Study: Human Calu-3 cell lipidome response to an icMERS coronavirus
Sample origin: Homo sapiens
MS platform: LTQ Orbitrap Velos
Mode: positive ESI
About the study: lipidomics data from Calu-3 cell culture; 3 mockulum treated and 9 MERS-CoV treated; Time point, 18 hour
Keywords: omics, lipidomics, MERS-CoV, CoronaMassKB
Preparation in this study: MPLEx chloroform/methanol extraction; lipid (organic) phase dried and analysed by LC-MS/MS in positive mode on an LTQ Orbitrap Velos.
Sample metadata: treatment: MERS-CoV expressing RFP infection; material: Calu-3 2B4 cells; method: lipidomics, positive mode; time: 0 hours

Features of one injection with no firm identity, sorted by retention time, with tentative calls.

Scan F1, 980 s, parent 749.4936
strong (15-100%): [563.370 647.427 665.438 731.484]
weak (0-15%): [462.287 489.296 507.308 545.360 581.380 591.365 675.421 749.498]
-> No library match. Candidate ion formulas, none certain: C41H69N2O10+, score 0.27. Losses from the precursor: H2O to 731.484.

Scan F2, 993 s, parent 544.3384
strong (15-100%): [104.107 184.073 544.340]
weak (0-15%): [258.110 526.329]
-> Likely the lipid LPC 20:4 (C28H50NO7P, [M+H]+). Estimated probability 0.73.
Assigned peaks: m/z 104.107 C5H14NO+; m/z 184.073 C5H15NO4P+; m/z 526.329 C28H49NO6P+ (H2O lost); m/z 544.340 C28H51NO7P+ (precursor)

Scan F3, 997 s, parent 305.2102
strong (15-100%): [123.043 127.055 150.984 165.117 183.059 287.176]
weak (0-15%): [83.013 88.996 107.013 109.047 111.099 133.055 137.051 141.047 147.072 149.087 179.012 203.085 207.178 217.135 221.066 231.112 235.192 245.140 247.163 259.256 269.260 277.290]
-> The ion is C19H29O3+. This scan alone may not settle the call. Much of the strong signal is not assigned to this ion.

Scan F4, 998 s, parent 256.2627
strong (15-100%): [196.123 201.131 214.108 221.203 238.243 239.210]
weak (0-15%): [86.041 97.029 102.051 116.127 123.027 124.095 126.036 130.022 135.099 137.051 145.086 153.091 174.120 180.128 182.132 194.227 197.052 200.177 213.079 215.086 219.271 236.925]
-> Ion formula probably C16H34NO+. Much of the strong signal is not assigned to this ion.

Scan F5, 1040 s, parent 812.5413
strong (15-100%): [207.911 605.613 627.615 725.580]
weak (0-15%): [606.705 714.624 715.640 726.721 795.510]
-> Ion formula probably C44H79NO10P+. This scan alone may not settle the call. Much of the strong signal is not assigned to this ion.

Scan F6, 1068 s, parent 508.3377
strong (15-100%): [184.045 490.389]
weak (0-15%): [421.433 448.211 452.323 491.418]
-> Ion formula probably C25H51NO7P+. Much of the strong signal is not assigned to this ion.

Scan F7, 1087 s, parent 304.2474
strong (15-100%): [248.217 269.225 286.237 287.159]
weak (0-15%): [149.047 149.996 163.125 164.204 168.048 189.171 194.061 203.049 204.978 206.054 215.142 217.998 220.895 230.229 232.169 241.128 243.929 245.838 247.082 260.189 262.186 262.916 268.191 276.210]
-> Ion formula probably C16H34NO4+. Much of the strong signal is not assigned to this ion.

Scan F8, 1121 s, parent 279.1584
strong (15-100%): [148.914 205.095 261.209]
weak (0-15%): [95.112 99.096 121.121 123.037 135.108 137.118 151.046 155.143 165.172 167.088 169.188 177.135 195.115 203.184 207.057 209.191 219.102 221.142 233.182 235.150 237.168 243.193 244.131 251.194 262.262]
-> The ion is C16H23O4+. This scan alone may not settle the call. Much of the strong signal is not assigned to this ion.
